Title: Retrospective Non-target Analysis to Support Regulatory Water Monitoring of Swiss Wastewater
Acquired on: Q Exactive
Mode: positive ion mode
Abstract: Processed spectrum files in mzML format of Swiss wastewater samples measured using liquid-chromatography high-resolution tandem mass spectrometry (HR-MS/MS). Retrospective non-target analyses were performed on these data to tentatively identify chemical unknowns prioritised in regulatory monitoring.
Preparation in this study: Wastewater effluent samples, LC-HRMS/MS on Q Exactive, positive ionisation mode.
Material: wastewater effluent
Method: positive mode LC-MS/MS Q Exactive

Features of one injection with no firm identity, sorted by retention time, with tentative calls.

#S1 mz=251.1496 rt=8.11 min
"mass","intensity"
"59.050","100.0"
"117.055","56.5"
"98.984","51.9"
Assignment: C11H23O6+; most likely C11H22O6 as [M+H]+. No structure assigned.
Annotated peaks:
- 117.055 = C5H9O3+ (C6H14O3 lost)
- 59.050 = C3H7O+ (C8H16O5 lost)

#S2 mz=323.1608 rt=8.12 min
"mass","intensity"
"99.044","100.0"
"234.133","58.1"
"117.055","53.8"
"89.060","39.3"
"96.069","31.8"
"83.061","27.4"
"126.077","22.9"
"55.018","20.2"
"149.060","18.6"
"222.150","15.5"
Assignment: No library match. Formula: undetermined. Small ions: 117.055 C5H9O3+, 99.044 C5H7O2+, 89.060 C4H9O2+, 83.061 C4H7N2+, 55.018 C3H3O+. Often a marker: 89.060 (polyethylene glycol unit); isomers are possible.

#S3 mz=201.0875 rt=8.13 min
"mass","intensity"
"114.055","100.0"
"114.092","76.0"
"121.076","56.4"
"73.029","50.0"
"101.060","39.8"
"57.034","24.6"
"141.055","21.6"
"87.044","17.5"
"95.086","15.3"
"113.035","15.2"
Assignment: Best ion formula, uncertain: C8H13N2O4+.
Annotated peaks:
- 141.055 = C7H9O3+ (CH4N2O lost)
- 121.076 = C7H9N2+ (CH4O4 lost)
- 114.092 = C6H12NO+ (C2HNO3 lost)
- 114.055 = C5H8NO2+ (C3H5NO2 lost)
- 113.035 = C4H5N2O2+ (C4H8O2 lost)
- 101.060 = C5H9O2+ (C3H4N2O2 lost)
- 95.086 = C7H11+ (CH2N2O4 lost)
- 87.044 = C4H7O2+ (C4H6N2O2 lost)
- 73.029 = C3H5O2+ (C5H8N2O2 lost)
- 57.034 = C3H5O+ (C5H8N2O3 lost)

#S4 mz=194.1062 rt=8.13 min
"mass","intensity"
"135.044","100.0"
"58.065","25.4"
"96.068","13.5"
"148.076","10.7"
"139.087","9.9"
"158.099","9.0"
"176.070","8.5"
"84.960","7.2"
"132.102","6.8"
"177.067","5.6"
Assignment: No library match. Formula: undetermined. Small ions: 139.087 C7H11N2O+, 58.065 C3H8N+.

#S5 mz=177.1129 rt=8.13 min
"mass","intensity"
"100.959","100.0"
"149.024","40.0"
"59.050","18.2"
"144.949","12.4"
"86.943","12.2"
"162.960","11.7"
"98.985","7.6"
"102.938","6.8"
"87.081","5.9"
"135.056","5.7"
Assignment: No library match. Formula: undetermined. Small ions: 87.081 C5H11O+, 59.050 C3H7O+.

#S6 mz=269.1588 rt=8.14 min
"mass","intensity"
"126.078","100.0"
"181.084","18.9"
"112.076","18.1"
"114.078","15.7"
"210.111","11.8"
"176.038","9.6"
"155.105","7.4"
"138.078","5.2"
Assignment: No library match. Formula: undetermined. Small ions: 112.076 C6H10NO+.

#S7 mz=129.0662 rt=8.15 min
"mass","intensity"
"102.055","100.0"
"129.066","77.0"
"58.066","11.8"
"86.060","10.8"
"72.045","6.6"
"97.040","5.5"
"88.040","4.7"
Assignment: C5H9N2O2+; most likely C5H8N2O2 as [M+H]+. No structure assigned.
Annotated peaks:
- 129.066 = C5H9N2O2+ (precursor)
- 102.055 = C4H8NO2+ (HCN lost)
- 97.040 = C4H5N2O+ (CH4O lost)
- 88.040 = C3H6NO2+ (C2H3N lost)
- 86.060 = C4H8NO+ (HNCO lost)
- 72.045 = C3H6NO+ (C2H3NO lost)
- 58.066 = C3H8N+ (C2HNO2 lost)

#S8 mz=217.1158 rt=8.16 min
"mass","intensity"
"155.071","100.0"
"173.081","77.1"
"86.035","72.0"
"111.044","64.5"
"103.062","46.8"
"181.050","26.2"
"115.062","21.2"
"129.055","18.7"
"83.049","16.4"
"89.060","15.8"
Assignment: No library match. Formula: undetermined. Small ions: 89.060 C4H9O2+. Often a marker: 89.060 (polyethylene glycol unit); isomers are possible.

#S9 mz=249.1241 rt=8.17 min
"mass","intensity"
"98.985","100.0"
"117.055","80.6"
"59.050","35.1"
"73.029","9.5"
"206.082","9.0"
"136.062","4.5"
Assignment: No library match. Formula: undetermined. Small ions: 117.055 C5H9O3+, 73.029 C3H5O2+, 59.050 C3H7O+.

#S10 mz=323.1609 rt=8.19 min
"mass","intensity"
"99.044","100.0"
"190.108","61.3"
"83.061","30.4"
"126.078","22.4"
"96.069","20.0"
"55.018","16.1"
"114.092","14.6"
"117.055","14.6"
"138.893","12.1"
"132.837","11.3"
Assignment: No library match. Candidate ion formulas, none certain: C16H23N2O5+ (73% of fragment height). Top candidate: [M+H]+ of C16H22N2O5. Under C16H23N2O5+: assigned ions: 190.108 C8H16NO4+, 117.055 C5H9O3+, 114.092 C6H12NO+, 99.044 C5H7O2+, 83.061 C4H7N2+, 55.018 C3H3O+.

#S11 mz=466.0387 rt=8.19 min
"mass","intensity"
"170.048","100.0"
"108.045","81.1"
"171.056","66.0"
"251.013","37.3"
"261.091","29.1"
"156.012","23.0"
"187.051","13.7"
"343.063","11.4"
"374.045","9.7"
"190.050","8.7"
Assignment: Tentatively CC(=O)Nc1ccc(N=Nc2c(S(=O)(=O)O)cc3cc(S(=O)(=O)O)ccc3c2O)cc1 or a related isomer (C18H15N3O8S2, [M+H]+). Class: Naphthalenes.
Annotated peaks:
- 374.045 = C16H12N3O6S+ (C2H4O2S lost)
- 343.063 = C16H13N3O4S+•
- 261.091 = C16H11N3O+•
- 190.050 = C10H8NO3+
- 187.051 = C10H7N2O2+
- 171.056 = C10H7N2O+
- 156.012 = C6H6NO2S+
- 108.045 = C6H6NO+

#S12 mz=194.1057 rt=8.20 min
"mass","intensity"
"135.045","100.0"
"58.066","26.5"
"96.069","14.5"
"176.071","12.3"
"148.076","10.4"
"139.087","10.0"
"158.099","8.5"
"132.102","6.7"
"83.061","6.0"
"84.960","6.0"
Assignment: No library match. Formula: undetermined. Small ions: 139.087 C7H11N2O+, 83.061 C4H7N2+, 58.066 C3H8N+.

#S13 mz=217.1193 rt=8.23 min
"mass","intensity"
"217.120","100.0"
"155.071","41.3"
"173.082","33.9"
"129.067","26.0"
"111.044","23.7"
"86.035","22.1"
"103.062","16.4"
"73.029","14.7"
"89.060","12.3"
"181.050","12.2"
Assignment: Best ion formula, uncertain: C9H17N2O4+.
Annotated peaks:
- 217.120 = C9H17N2O4+ (precursor)
- 173.082 = C8H13O4+ (CH4N2 lost)
- 155.071 = C8H11O3+ (CH6N2O lost)
- 129.067 = C5H9N2O2+ (C4H8O2 lost)
- 111.044 = C6H7O2+ (C3H10N2O2 lost)
- 89.060 = C4H9O2+ (C5H8N2O2 lost)
- 73.029 = C3H5O2+ (C6H12N2O2 lost)

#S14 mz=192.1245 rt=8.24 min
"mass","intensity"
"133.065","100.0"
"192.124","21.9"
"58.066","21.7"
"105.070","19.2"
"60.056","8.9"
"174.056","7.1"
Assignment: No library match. Formula: undetermined. Small ions: 58.066 C3H8N+.

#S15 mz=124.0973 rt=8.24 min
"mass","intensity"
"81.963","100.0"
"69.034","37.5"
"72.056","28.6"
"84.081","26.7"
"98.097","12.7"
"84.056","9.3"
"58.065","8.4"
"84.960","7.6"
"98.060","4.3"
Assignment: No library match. Formula: undetermined. Small ions: 58.065 C3H8N+.

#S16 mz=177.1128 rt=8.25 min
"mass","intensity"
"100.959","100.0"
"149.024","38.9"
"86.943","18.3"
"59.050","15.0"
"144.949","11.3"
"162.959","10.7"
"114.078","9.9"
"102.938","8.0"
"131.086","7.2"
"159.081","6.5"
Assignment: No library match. Formula: undetermined. Small ions: 59.050 C3H7O+.

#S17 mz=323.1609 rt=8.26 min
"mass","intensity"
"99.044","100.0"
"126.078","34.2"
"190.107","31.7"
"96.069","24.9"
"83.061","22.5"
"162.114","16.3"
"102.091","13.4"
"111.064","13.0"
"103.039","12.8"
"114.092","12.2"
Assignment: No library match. Formula: undetermined. Small ions: 114.092 C6H12NO+, 103.039 C4H7O3+, 102.091 C5H12NO+, 99.044 C5H7O2+, 83.061 C4H7N2+.

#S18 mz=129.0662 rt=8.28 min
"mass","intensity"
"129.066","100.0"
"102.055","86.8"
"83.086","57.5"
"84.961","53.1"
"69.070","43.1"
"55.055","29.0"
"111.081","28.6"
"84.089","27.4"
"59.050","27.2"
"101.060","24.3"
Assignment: C5H9N2O2+; most likely C5H8N2O2 as [M+H]+. No structure assigned.

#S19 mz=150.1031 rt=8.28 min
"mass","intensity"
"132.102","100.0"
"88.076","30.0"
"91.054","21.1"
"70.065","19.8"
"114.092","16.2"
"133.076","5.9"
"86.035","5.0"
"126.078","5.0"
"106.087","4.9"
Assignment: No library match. Formula: undetermined. Small ions: 133.076 C8H9N2+, 91.054 C7H7+, 70.065 C4H8N+. Often a marker: 91.054 (benzyl or tropylium), 70.065 (proline immonium); isomers are possible.

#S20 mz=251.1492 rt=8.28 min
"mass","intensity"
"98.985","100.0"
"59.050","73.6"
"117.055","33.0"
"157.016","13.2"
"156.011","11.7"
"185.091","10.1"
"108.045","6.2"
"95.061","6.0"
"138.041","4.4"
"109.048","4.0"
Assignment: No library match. Formula: undetermined. Small ions: 117.055 C5H9O3+, 108.045 C6H6NO+, 95.061 C5H7N2+, 59.050 C3H7O+.

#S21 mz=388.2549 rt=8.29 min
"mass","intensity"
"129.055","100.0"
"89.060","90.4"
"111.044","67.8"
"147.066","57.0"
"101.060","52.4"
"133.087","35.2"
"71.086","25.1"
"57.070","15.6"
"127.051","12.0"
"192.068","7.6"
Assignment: Reads as magnesium adduct ion (MgC18H38NO6+).

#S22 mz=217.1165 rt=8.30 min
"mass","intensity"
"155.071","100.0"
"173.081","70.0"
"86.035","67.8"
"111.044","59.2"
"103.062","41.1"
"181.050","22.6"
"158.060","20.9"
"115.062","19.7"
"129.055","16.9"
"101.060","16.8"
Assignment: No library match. Formula: undetermined. Small ions: 129.055 C6H9O3+.

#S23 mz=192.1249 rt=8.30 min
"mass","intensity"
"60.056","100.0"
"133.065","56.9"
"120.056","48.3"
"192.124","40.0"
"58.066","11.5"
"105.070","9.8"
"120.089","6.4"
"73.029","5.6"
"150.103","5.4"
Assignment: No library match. Formula: undetermined. Small ions: 150.103 C8H12N3+, 120.056 C6H6N3+, 73.029 C3H5O2+, 58.066 C3H8N+.

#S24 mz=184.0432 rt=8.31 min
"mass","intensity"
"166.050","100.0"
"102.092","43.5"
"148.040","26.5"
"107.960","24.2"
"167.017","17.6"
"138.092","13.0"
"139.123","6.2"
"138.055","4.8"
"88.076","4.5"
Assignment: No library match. Formula: undetermined. Losses from the precursor: NH3 to 167.017.

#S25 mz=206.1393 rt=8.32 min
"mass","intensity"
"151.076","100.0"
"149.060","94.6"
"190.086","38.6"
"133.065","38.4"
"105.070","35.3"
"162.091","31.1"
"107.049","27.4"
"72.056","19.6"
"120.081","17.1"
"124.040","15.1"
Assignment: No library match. Formula: undetermined. Small ions: 72.056 C2H6N3+.

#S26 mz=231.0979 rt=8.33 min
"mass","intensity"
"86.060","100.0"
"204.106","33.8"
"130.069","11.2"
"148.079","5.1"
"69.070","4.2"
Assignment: Composition C9H15N2O5+; not identified further. This scan alone may not settle the call.
Annotated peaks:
- 86.060 = C4H8NO+ (C5H7NO4 lost)
- 69.070 = C5H9+ (C4H6N2O5 lost)

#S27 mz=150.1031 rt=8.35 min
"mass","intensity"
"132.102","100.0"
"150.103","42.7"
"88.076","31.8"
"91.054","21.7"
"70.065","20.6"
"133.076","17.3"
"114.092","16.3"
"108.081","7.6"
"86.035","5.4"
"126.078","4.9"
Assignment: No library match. Formula: undetermined. Losses from the precursor: NH3 to 133.076. Small ions: 133.076 C8H9N2+, 108.081 C7H10N+, 91.054 C7H7+, 70.065 C4H8N+. Often a marker: 91.054 (benzyl or tropylium), 70.065 (proline immonium); isomers are possible.

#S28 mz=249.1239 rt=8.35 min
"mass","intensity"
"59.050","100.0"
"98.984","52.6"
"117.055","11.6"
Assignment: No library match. Formula: undetermined. Small ions: 117.055 C5H9O3+, 59.050 C3H7O+.

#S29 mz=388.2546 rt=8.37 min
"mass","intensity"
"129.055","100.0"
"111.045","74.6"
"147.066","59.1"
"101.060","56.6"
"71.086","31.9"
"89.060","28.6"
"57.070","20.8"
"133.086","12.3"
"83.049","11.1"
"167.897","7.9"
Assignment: Reads as magnesium adduct ion (MgC18H38NO6+).

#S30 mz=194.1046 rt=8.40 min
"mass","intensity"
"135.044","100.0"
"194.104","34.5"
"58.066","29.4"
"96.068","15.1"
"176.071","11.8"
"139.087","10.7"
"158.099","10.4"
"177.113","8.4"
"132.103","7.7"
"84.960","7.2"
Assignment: Best ion formula, uncertain: C8H12N5O+. This scan alone may not settle the call.

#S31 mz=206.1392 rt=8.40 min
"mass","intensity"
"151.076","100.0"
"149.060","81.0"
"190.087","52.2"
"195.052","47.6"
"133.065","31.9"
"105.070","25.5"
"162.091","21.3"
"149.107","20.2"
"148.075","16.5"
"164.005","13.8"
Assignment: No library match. Formula: undetermined.

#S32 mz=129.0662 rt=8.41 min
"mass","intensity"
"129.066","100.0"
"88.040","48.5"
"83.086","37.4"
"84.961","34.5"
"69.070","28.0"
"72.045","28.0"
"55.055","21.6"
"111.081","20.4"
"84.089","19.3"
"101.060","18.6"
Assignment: Composition C5H9N2O2+; not identified further.

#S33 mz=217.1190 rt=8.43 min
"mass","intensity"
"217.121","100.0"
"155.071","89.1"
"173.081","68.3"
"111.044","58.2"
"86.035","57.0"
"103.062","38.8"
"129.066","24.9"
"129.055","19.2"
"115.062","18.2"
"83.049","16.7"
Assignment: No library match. Candidate ion formulas, none certain: C9H17N2O4+ (73% of fragment height). Small ions: 173.081 C8H13O4+, 155.071 C8H11O3+, 129.066 C5H9N2O2+, 129.055 C6H9O3+, 111.044 C6H7O2+, 83.049 C5H7O+.

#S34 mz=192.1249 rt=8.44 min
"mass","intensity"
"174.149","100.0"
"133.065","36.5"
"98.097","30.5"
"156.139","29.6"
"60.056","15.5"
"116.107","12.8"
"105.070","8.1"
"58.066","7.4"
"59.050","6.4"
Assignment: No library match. Formula: undetermined. Small ions: 116.107 C6H14NO+, 98.097 C6H12N+, 59.050 C3H7O+, 58.066 C3H8N+.
